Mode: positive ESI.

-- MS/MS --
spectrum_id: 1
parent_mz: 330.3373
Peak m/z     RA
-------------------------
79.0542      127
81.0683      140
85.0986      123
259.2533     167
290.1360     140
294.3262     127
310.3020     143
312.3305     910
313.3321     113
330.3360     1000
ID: Tentative composition C20H44NO2+. Eluted at 426 s.

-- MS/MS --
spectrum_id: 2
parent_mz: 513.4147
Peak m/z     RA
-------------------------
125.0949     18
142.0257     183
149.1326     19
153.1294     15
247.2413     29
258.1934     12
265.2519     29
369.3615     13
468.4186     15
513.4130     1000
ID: Tentative composition C28H58NaO6+. This ion alone may not settle the call. Eluted at 427 s.

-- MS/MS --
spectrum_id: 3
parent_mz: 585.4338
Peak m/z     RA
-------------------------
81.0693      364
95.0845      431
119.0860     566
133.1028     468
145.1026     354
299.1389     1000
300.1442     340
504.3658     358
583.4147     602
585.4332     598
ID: Tentative composition C40H57O3+. A better scan would help confirm this. Eluted at 428 s.

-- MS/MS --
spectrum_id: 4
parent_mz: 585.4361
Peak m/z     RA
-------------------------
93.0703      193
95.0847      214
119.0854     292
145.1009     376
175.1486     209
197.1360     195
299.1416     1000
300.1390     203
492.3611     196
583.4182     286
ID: Tentative composition C33H61O8+. Eluted at 429 s.

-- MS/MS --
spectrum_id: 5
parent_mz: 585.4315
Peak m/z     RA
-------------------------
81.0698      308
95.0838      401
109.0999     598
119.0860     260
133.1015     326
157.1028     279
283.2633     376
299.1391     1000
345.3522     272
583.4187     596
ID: Tentative composition C40H57O3+. A better scan would help confirm this. Eluted at 430 s.

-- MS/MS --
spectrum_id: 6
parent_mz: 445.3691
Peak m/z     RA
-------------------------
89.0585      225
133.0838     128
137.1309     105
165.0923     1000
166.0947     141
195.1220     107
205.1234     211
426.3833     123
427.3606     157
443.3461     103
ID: Composition C29H49O3+; not identified further. Eluted at 432 s.

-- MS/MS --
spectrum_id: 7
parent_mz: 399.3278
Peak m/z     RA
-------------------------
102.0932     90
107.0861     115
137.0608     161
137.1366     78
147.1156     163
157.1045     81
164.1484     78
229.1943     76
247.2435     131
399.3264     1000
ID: Tentative composition C27H43O2+. A better scan would help confirm this. Eluted at 432 s.

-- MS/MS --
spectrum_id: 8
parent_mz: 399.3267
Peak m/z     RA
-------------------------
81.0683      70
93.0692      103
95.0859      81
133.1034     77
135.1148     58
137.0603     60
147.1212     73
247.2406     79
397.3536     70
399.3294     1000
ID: Small ions: 137.0603 C8H9O2+, 95.0859 C7H11+, 93.0692 C7H9+. Eluted at 433 s.

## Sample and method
Source: Homo sapiens
Acquired on: maXis
Study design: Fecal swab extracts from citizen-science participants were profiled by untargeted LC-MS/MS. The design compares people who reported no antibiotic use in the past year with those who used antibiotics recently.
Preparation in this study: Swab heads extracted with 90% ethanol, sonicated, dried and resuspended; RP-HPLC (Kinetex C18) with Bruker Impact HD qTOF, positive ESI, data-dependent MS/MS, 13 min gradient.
Sample metadata: method: RP C18 LC-MS/MS positive, maXis qTOF; extract: 90% ethanol; material: feces (swab extract)
Title: AMG 500 antibiotics 09222016
Repository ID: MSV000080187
